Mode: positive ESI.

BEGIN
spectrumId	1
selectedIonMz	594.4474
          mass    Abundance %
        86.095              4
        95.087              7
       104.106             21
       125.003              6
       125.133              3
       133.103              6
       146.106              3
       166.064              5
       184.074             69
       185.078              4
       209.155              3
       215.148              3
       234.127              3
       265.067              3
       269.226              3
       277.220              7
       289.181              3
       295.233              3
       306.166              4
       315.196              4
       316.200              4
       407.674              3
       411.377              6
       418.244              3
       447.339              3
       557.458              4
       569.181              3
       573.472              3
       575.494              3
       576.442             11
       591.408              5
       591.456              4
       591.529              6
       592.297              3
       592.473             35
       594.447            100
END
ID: Ion C31H65NO7P+, likely [M+H]+ of C31H64NO7P; structure open. Likely class: Glycerophospholipids. A better scan would help confirm this. (p = 0.72). Eluted at 660 s.
Annotated peaks: 104.106 C5H14NO+ | 125.133 C9H17+ | 184.074 C5H15NO4P+ | 209.155 C13H21O2+ | 269.226 C20H29+ | 289.181 C18H25O3+ | 315.196 C20H27O3+ | 576.442 C31H63NO6P+ (loss of H2O) | 594.447 precursor

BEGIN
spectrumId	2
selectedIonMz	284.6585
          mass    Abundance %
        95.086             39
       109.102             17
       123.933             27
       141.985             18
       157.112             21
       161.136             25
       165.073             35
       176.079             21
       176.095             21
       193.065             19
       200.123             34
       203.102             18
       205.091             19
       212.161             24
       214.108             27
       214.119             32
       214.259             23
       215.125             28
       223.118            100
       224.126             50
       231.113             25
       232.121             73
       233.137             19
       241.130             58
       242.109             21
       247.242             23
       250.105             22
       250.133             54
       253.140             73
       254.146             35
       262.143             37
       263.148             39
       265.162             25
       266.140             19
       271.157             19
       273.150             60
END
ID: No formula scored well. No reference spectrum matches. Eluted at 328 s.

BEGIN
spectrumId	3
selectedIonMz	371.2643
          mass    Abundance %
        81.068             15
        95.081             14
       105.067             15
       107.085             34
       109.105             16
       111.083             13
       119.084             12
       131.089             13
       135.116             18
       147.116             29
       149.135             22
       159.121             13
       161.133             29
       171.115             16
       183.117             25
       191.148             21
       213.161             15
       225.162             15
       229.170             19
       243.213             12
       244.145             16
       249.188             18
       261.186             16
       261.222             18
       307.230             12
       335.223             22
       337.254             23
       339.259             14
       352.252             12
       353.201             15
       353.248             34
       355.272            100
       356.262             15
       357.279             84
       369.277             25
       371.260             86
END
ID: Small ions: 161.133 C12H17+, 135.116 C10H15+, 107.085 C8H11+. No formula scored well. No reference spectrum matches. Eluted at 371 s.

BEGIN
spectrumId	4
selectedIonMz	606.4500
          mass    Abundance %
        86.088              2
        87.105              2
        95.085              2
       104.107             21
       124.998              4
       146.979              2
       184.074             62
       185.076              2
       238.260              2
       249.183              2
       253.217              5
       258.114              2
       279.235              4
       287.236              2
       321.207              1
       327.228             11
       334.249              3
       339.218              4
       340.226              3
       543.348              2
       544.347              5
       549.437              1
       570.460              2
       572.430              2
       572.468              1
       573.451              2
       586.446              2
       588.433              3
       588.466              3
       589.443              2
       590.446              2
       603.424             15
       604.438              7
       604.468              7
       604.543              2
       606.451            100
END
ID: Probably LPC 24:1, C32H64NO7P, as [M+H]+. (p = 0.76). Eluted at 636 s.
Annotated peaks: 104.107 C5H14NO+ | 184.074 C5H15NO4P+ | 253.217 C16H29O2+ | 327.228 C15H36O5P+ | 334.249 C17H37NO3P+ | 340.226 C15H35NO5P+ | 606.451 precursor

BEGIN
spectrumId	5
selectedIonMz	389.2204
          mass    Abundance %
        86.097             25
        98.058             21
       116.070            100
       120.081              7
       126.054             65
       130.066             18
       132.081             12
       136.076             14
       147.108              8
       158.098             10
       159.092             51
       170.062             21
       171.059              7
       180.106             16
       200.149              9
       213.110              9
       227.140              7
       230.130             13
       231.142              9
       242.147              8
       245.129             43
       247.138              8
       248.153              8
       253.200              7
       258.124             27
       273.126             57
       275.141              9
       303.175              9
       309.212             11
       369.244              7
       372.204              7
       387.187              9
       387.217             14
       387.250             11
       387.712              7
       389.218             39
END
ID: Ion C20H29N4O4+, likely [M+H]+ of C20H28N4O4; structure open. A better scan would help confirm this. (p = 0.76). Eluted at 194 s.
Annotated peaks: 86.097 C5H12N+ | 116.070 C5H10NO2+ | 120.081 C8H10N+ | 126.054 C6H8NO2+ | 130.066 C9H8N+ | 132.081 C9H10N+ | 136.076 C8H10NO+ | 159.092 C10H11N2+ | 227.140 C11H19N2O3+ (loss of C9H10N2O) | 245.129 C14H17N2O2+ (loss of C6H12N2O2) | 258.124 C14H16N3O2+ (loss of C6H13NO2) | 273.126 C18H15N3+• | 275.141 C15H19N2O3+ (loss of C5H10N2O) | 389.218 precursor
Chance of each structure for C20H28N4O4 [M+H]+: CCC(C)C(NC(=O)C(C)NC(=O)C(N)Cc1c[nH]c2ccccc12)C(=O)O: 0.10 | CC(C)CC(NC(=O)C(C)NC(=O)C(N)Cc1c[nH]c2ccccc12)C(=O)O: 0.04 | not listed: 0.86

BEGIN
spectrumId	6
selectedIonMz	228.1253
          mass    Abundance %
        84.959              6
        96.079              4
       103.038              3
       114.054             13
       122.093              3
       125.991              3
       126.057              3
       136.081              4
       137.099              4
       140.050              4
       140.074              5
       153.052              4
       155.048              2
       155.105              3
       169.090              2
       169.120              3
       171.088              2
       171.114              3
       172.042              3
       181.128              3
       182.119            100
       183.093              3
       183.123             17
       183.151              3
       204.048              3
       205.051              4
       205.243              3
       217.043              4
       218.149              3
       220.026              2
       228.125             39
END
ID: Composition C11H18NO4+; not identified further. A better scan would help confirm this. Eluted at 202 s.

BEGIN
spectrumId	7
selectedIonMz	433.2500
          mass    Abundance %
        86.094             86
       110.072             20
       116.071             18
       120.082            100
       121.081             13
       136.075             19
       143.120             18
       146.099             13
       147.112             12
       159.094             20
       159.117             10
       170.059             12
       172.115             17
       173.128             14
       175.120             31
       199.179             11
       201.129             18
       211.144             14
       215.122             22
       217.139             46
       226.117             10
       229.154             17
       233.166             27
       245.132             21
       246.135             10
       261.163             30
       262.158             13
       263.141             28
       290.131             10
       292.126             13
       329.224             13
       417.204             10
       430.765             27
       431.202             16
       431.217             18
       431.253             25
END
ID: Small ions: 159.117 C12H15+, 120.082 C8H10N+, 116.071 C5H10NO2+. No formula scored well. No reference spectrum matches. Eluted at 192 s.

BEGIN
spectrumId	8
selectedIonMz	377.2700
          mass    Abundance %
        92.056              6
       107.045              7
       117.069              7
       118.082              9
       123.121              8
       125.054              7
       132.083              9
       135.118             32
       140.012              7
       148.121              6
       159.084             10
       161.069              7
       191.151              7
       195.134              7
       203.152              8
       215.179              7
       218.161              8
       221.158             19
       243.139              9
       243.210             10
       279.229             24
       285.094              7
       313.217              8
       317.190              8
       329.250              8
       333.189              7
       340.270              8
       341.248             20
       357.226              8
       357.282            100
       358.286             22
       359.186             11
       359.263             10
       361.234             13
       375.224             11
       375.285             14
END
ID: Best ion formula, uncertain: C23H37O4+. Much of the strong signal is not assigned to this ion. Eluted at 337 s.

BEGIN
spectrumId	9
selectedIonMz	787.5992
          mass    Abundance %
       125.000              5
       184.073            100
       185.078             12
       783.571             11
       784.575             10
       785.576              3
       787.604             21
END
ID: Best ion formula, uncertain: C43H84N2O8P+. Another ion of the same compound would help confirm this. (p = 0.65). Eluted at 662 s.
Annotated peaks: 125.000 C2H6O4P+ | 184.073 C5H15NO4P+ | 787.604 precursor

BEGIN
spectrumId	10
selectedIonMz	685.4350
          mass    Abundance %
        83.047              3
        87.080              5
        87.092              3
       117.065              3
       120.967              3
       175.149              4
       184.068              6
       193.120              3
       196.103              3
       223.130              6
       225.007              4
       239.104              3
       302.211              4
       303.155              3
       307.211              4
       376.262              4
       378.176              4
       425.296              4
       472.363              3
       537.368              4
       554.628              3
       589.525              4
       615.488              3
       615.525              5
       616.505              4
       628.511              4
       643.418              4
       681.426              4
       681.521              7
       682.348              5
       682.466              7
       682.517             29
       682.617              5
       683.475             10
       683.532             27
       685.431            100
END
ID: Small ions: 117.065 C4H9N2O2+, 87.092 C4H11N2+. No formula scored well. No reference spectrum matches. Eluted at 778 s.

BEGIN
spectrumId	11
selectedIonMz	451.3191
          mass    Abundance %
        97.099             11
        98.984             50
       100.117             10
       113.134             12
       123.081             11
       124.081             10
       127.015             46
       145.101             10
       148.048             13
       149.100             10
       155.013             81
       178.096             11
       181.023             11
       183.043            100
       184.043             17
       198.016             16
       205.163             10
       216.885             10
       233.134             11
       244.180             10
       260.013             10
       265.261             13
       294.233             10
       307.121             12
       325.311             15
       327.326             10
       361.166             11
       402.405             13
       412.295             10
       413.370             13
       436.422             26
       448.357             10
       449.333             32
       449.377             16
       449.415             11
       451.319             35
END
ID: Best ion formula, uncertain: C23H48O6P+. A better scan would help confirm this. Eluted at 691 s.

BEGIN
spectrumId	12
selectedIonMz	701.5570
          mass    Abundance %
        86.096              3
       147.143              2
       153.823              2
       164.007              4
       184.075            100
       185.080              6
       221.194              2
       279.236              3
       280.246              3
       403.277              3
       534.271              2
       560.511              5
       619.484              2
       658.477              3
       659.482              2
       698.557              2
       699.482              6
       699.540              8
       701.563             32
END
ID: Lipid SM 34:2;O2 (C39H77N2O6P, [M+H]+); chains and positions are not fixed. A better scan would help confirm this. (p = 0.90). Eluted at 697 s.
Annotated peaks: 184.075 C12H10NO+ | 701.563 precursor

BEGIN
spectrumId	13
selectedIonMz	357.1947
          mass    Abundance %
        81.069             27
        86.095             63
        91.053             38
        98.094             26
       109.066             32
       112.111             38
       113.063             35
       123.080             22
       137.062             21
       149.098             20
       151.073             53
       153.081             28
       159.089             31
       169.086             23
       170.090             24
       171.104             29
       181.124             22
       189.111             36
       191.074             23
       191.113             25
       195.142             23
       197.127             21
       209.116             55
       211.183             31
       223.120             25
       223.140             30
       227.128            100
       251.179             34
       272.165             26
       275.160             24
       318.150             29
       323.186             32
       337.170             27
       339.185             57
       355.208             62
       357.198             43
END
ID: Mass differences fit H2O to 339.185, C6H10O5 to 195.142. Small ions: 109.066 C7H9O+, 81.069 C6H9+. No formula scored well. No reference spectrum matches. Eluted at 237 s.

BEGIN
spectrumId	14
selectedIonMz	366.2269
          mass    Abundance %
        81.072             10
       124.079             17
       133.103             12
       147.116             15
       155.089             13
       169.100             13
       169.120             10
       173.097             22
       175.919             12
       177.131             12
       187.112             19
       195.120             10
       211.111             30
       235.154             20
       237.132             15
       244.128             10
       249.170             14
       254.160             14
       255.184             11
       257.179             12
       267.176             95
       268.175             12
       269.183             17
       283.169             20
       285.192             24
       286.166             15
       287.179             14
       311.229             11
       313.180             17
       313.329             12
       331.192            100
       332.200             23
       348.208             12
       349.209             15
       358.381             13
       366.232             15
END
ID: Best ion formula, uncertain: C20H32NO5+. A better scan would help confirm this. (p = 0.90). Eluted at 258 s.
Annotated peaks: 169.100 C13H13+ (loss of C7H19NO5) | 173.097 C12H13O+ (loss of C8H19NO4) | 187.112 C13H15O+ (loss of C7H17NO4) | 235.154 C11H23O5+ (loss of C9H9N) | 249.170 C12H25O5+ (loss of C8H7N) | 257.179 C17H23NO+• | 267.176 C19H23O+ (loss of CH9NO4) | 283.169 C19H23O2+ (loss of CH9NO3) | 286.166 C14H24NO5+ (loss of C6H8) | 313.180 C20H25O3+ (loss of 2 H2O + NH3) | 331.192 C20H27O4+ (loss of H2O + NH3) | 332.200 C20H28O4+• | 366.232 precursor

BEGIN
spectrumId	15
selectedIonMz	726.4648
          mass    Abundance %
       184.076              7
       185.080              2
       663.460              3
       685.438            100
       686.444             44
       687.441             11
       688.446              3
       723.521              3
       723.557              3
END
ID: Formula candidates: C35H68NO14+ (score 0.61, explains 71%). If C35H68NO14+: main product ions: 685.438 C33H65O14+, 184.076 C12H10NO+. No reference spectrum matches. Eluted at 721 s.

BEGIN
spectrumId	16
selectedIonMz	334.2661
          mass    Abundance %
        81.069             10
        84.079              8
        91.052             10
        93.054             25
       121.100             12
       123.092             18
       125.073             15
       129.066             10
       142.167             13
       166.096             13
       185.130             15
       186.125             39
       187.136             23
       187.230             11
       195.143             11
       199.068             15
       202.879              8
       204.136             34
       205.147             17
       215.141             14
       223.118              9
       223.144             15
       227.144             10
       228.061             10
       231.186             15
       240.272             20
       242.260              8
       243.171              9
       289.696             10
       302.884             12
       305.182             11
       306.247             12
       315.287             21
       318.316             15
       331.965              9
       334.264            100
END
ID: Small ions: 129.066 C5H9N2O2+, 123.092 C7H11N2+, 93.054 C3H9O3+. No formula scored well. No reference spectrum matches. Eluted at 614 s.

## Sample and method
Source: Mus musculus
Acquired on: maXis
Preparation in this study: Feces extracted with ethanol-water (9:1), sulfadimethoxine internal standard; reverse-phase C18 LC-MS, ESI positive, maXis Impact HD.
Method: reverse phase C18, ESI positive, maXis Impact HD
Treatment: high-fat diet
Genotype: Iga knockout
Time: 11 months
Health: obese no IgA
Material: feces
Extract: ethanol-water (9:1)
Antibiotics: none
Strain: C57Bl/6
Dataset: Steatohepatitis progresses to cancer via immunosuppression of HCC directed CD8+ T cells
